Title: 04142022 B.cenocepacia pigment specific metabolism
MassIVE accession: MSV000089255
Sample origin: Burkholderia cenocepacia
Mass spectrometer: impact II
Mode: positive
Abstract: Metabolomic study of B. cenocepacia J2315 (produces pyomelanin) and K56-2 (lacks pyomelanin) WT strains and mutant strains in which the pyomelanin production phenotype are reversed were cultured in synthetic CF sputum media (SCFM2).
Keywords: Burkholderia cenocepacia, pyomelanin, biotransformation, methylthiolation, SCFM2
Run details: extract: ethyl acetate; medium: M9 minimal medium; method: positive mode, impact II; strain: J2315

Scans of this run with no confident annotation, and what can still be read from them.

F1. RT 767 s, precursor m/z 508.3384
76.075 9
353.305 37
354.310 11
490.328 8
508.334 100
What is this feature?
Likely formula C25H50NO7P ([M+H]+, ion C25H51NO7P+). Likely class: Glycerophospholipids.
Peaks: 508.334 C25H51NO7P+ precursor | 490.328 C25H49NO6P+ (H2O lost) | 353.305 C22H41O3+ | 76.075 C3H10NO+
Candidates for C25H50NO7P [M+H]+, with the chance of each: CCCCCCCCCC=CCCCCCCCC(=O)OCC(O)COP(=O)(O)OCCNC (in silico) (15%) | CCCCCCC1CC1CCCCCCCCCC(=O)OCC(O)COP(=O)(O)OCCNC (in silico) (4%) | none of these (81%)

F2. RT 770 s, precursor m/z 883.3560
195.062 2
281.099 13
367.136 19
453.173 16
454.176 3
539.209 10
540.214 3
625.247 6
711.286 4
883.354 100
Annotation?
Ion formula probably C40H60NaO20+. Likely class: Carboxylic acids and derivatives.
Peaks: 883.354 C40H60NaO20+ precursor | 195.062 C8H12NaO4+

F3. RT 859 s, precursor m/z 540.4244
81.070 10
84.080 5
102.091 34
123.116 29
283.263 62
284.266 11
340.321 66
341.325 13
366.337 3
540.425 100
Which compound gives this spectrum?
Likely formula C31H57NO6 ([M+H]+, ion C31H58NO6+). Likely class: Fatty Acyls.
Peaks: 540.425 C31H58NO6+ precursor | 366.337 C23H44NO2+ | 340.321 C21H42NO2+ | 283.263 C18H35O2+ | 123.116 C9H15+ | 102.091 C5H12NO+ | 84.080 C5H10N+ | 81.070 C6H9+
Candidates for C31H57NO6 [M+H]+, with the chance of each: CCCCCCCCCCCCCCCC(=O)OCCN1C(C)(C)CC(OC(=O)CCC(=O)O)CC1(C)C (in silico) (23%) | none of these (77%)

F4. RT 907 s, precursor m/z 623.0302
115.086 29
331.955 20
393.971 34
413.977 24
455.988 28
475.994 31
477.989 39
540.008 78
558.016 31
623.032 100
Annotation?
Low-mass fragments fit 115.086 C5H11N2O+.

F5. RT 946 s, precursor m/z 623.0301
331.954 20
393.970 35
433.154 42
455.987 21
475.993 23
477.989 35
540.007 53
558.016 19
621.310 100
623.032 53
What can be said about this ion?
No confident match or formula.

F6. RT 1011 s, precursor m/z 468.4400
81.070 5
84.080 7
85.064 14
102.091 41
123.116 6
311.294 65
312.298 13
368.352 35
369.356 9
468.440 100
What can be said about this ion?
[M+H]+ of C29H57NO3; a weak lead is CCCCCCCCCCCCCCCCCC(=O)OCCN1C(C)(C)CC(O)CC1(C)C or something close to it. Likely class: Fatty Acyls.
Peaks: 468.440 C29H58NO3+ precursor | 368.352 C23H46NO2+ | 311.294 C20H39O2+ | 123.116 C9H15+ | 102.091 C5H12NO+ | 85.064 C5H9O+ | 84.080 C5H10N+ | 81.070 C6H9+
Candidates for C29H57NO3 [M+H]+, with the chance of each: CCCCCCCCCCCCCCCCCC(=O)OCCN1C(C)(C)CC(O)CC1(C)C (59%) | none of these (41%)

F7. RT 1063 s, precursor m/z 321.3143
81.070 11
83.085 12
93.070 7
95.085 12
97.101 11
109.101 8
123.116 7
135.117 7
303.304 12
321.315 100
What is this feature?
The ion is C22H41O+. This scan alone may not settle the call.
Peaks: 321.315 C22H41O+ precursor | 303.304 C22H39+ (H2O lost) | 135.117 C10H15+ | 123.116 C9H15+ | 109.101 C8H13+ | 97.101 C7H13+ | 95.085 C7H11+ | 93.070 C7H9+ | 83.085 C6H11+ | 81.070 C6H9+

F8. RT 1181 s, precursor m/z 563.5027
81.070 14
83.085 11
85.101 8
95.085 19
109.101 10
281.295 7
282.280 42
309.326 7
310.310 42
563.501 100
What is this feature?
Low-mass fragments fit 109.101 C8H13+, 95.085 C7H11+, 85.101 C6H13+, 83.085 C6H11+, 81.070 C6H9+.
